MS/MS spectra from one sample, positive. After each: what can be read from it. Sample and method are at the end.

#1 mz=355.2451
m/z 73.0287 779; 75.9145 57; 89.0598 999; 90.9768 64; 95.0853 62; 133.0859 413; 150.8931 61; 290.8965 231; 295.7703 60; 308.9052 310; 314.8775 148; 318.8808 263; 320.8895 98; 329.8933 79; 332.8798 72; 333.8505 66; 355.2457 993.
Fragments with one fitting formula: 133.0859 C6H13O3+, 95.0853 C7H11+, 89.0598 C4H9O2+, 73.0287 C3H5O2+. Formula: undetermined. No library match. Retention time: 1.9 min.

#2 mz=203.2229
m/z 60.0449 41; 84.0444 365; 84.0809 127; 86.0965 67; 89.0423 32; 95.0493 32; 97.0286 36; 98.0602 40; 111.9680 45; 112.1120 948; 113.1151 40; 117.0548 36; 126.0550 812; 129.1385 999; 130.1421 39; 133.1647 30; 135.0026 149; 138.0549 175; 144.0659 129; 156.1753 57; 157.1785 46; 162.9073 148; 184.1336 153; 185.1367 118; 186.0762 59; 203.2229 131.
[M+H]+ of C10H26N4; best candidate, uncertain: Spermine, NCCCNCCCCNCCCN. Much of the strong signal is not assigned to this ion. Retention time: 7.6 min.

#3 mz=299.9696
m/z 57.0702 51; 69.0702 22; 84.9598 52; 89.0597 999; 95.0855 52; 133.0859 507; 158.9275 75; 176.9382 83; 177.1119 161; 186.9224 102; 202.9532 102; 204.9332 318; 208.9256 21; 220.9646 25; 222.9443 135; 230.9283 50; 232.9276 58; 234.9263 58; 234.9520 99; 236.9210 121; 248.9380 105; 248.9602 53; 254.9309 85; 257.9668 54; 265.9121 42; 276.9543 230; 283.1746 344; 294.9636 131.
Fragments with one fitting formula: 95.0855 C7H11+, 89.0597 C4H9O2+, 57.0702 C4H9+. Formula: undetermined. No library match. Retention time: 4.6 min.

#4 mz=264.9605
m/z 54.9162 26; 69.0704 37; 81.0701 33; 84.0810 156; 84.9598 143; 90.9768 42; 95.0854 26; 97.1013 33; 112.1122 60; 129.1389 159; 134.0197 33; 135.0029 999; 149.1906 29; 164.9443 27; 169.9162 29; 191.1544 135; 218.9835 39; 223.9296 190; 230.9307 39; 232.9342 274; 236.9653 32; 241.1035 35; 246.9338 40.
Losses from the precursor: CH4O to 232.9342. Formula: undetermined. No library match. Retention time: 3.4 min.

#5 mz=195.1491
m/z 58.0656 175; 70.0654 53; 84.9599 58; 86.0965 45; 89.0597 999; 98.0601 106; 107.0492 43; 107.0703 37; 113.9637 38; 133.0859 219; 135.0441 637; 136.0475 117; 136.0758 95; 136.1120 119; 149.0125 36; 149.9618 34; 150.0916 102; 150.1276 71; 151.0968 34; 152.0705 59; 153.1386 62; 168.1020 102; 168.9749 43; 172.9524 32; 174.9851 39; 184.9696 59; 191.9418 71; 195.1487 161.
Best ion formula, uncertain: C11H19N2O+. Much of the strong signal is not assigned to this ion. Retention time: 2.7 min.

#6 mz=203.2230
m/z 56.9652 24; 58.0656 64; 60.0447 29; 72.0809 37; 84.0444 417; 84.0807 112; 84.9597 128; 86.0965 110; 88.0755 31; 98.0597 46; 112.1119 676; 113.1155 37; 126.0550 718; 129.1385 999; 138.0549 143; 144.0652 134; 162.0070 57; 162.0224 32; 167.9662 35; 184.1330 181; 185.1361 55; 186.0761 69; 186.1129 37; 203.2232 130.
[M+H]+ of C10H26N4; best candidate, uncertain: Spermine, NCCCNCCCCNCCCN. Much of the strong signal is not assigned to this ion. Retention time: 7.1 min.

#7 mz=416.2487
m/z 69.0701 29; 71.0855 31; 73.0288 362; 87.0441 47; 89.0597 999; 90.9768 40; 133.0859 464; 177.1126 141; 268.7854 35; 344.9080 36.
Ion C17H38NO10+, likely [M+NH4]+ of C17H34O10; structure open. Class: Carboxylic acids and derivatives. Estimated probability 0.90. Retention time: 7.2 min.
Peaks:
  177.1126 C8H17O4+
  133.0859 C6H13O3+
  89.0597 C4H9O2+
  87.0441 C4H7O2+
  73.0288 C3H5O2+
Possible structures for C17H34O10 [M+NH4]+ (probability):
  O=COCCOCCOCCOCCOCCOCCOCCOCCO (in silico): 0.21
  none of these: 0.79

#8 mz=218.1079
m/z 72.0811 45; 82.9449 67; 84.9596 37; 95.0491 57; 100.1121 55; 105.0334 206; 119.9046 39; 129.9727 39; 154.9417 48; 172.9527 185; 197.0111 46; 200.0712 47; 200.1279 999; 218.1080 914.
Formula: undetermined. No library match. Retention time: 6.9 min.

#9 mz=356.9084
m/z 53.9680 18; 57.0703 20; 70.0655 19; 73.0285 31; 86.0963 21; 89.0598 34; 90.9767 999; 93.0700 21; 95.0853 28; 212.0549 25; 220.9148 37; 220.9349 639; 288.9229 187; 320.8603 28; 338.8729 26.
Reads as inorganic or metal-containing ion. A better scan would help confirm this. Estimated probability 0.77. Retention time: 5.3 min.

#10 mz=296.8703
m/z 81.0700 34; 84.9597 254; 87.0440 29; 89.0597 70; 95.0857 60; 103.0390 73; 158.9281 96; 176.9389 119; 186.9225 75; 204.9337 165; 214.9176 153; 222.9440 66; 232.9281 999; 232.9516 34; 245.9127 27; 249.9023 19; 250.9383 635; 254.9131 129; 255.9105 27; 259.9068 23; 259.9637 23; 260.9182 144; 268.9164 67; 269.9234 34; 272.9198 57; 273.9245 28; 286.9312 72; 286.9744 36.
Fragments with one fitting formula: 95.0857 C7H11+, 89.0597 C4H9O2+. Formula: undetermined. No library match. Retention time: 1.0 min.

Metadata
Acquired on: Q Exactive
Study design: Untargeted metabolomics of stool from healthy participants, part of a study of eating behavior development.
Method: C18 RP-UHPLC, Q Exactive, positive mode
Run type: blank
Data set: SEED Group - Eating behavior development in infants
Tags: Metabolomics
Accession: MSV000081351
